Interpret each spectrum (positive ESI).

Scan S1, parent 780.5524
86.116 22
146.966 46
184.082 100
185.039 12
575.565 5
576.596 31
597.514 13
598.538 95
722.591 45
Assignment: Tentative composition C42H80NNaO8P+. This ion alone may not settle the call. Observed at 25.6 min.

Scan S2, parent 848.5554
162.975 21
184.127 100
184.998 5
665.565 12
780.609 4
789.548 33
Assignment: Tentative composition C46H84KNO8P+. This ion alone may not settle the call. Much of the strong signal is not assigned to this ion. Observed at 25.6 min.

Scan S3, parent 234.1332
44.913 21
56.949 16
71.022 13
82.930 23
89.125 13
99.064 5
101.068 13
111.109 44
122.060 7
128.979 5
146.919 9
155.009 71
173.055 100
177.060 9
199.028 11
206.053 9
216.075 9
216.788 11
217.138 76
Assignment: Not annotated. Observed at 25.6 min.

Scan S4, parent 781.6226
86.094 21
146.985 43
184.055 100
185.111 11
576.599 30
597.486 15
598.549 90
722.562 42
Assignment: Tentative composition C45H86N2O6P+. Observed at 25.6 min.

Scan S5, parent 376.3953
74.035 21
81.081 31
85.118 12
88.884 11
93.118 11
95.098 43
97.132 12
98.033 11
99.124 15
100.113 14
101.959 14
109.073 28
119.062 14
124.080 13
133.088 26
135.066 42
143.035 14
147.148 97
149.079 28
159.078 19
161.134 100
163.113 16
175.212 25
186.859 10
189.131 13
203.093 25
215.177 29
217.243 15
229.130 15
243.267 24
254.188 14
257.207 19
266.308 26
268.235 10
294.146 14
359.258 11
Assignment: Not annotated. Observed at 25.6 min.

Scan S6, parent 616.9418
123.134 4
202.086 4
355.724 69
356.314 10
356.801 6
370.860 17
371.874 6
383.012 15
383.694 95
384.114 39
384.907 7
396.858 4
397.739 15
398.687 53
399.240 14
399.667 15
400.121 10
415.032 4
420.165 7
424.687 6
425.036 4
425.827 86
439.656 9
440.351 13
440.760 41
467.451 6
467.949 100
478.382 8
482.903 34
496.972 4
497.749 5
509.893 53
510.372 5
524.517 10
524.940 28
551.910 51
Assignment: Reads as inorganic or metal-containing ion. Observed at 25.6 min.

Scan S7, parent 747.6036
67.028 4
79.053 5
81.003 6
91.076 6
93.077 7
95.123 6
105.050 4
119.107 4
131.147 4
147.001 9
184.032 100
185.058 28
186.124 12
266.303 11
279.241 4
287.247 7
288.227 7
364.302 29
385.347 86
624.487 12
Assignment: Tentative composition C41H84N2O7P+. This scan alone may not settle the call. Observed at 25.6 min.

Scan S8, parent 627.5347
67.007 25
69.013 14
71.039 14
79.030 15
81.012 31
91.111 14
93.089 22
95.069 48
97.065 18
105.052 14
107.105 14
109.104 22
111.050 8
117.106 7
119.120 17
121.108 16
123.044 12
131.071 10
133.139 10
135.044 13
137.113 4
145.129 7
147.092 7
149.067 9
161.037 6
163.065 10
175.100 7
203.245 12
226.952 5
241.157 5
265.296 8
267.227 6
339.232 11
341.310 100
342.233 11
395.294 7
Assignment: Composition C41H71O4+; not identified further. This scan alone may not settle the call. Observed at 25.6 min.

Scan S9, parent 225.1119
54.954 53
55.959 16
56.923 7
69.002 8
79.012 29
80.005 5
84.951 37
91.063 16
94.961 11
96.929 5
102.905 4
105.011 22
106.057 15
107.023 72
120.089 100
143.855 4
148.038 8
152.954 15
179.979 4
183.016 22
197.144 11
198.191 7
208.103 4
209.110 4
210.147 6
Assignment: Composition C12H17O4+; not identified further. This scan alone may not settle the call. Much of the strong signal is not assigned to this ion. Observed at 25.6 min.

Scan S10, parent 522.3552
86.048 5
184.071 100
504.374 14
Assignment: Composition C26H53NO7P+; not identified further. This scan alone may not settle the call. Observed at 25.6 min.

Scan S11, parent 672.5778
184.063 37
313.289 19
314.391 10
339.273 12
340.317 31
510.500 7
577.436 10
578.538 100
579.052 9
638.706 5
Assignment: Composition C39H78NO7+; not identified further. This scan alone may not settle the call. Observed at 25.6 min.

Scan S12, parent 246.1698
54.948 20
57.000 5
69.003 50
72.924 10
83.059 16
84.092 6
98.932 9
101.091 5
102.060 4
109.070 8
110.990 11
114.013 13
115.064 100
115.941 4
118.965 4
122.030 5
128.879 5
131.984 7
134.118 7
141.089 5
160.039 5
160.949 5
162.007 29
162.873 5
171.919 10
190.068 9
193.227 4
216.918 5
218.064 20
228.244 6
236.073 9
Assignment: Tentative composition C12H24NO4+. Much of the strong signal is not assigned to this ion. Observed at 25.6 min.

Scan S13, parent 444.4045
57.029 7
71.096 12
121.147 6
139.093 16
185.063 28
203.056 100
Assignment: Tentative composition C26H54NO4+. Observed at 25.6 min.

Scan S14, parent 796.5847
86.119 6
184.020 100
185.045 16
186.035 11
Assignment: Tentative composition C45H83NO8P+. Observed at 25.6 min.

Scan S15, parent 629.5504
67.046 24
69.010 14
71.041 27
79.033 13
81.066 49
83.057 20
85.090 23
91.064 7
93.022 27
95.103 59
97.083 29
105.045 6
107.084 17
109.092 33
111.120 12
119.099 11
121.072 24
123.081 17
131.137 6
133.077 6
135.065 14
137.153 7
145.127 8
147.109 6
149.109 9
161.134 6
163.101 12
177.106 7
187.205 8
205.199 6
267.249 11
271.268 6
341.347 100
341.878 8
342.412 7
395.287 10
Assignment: Peaks explained: 187.205 C12H27O+, 135.065 C5H11O4+, 123.081 C8H11O+. Tentative composition C41H73O4+. Observed at 25.6 min.

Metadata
Sample origin: Homo sapiens
Mass spectrometer: Orbitrap Eclipse
Method: MS/MS in quadrupole linear ion trap
Material: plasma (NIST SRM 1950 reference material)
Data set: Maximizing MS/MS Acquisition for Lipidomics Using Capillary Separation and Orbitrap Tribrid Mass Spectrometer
Keywords: lipidomics, nanoLC, tribrid instrument
